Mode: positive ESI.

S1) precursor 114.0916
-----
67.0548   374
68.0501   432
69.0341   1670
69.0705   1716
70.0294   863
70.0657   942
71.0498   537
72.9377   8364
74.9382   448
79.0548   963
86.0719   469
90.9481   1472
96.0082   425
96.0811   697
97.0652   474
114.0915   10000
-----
C6H12NO+; most likely C6H11NO as [M+H]+. No structure assigned. RT 1.4 min.

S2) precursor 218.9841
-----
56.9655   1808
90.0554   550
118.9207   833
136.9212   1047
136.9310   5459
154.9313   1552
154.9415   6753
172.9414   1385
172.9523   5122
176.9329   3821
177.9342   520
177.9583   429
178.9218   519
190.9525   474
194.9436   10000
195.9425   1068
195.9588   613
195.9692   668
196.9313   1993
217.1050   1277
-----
Likely inorganic or metal-containing ion. RT 1.4 min.

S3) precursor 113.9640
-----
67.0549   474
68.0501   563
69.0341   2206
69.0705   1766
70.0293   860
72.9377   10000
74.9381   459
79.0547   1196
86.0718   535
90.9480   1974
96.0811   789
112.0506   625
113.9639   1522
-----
Reads as iron adduct ion (FeC2H4NO+). A better scan would help confirm this. RT 1.4 min.

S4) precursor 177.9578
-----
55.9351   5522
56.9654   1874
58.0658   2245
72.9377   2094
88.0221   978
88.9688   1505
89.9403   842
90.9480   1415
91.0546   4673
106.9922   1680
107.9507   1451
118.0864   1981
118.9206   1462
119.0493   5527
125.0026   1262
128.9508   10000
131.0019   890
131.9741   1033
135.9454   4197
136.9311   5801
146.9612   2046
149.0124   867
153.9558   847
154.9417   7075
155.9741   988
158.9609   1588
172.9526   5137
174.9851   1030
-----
No confident formula. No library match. RT 1.4 min.

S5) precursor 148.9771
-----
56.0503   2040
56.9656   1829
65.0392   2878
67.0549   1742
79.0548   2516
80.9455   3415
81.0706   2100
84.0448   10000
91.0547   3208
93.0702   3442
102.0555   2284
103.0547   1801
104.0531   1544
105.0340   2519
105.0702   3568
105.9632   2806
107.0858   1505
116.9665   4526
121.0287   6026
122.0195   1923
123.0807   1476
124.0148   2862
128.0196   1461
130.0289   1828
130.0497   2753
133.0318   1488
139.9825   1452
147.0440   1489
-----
No confident formula. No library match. RT 1.4 min.

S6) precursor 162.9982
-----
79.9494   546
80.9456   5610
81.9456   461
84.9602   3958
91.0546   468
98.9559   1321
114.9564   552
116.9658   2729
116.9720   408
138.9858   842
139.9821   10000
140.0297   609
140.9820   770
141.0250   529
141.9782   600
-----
Likely inorganic or metal-containing ion. RT 1.4 min.

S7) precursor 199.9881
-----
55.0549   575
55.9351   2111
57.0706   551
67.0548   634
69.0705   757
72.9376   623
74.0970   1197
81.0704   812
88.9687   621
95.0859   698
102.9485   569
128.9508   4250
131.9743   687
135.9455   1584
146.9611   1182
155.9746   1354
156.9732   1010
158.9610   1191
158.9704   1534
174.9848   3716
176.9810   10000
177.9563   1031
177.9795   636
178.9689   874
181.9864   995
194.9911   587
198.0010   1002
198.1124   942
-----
Likely inorganic or metal-containing ion. RT 1.5 min.

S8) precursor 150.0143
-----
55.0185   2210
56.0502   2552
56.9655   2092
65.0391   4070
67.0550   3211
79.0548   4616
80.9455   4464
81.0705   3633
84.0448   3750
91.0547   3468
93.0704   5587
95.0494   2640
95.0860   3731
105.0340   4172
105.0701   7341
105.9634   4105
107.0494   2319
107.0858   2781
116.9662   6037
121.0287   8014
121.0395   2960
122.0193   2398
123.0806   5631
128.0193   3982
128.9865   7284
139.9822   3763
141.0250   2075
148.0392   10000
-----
Losses from the precursor: CO to 122.0193. No confident formula. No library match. RT 1.5 min.

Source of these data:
Species: Mus musculus
MS platform: Q Exactive
Study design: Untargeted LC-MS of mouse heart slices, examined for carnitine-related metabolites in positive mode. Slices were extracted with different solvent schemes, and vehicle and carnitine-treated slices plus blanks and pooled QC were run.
This injection: material: heart slices; extract: methanol-water (1:1); method: C8 column, positive mode, Q Exactive; latitude and longitude as deposited: 35.19 N, 97.44 W
Dataset: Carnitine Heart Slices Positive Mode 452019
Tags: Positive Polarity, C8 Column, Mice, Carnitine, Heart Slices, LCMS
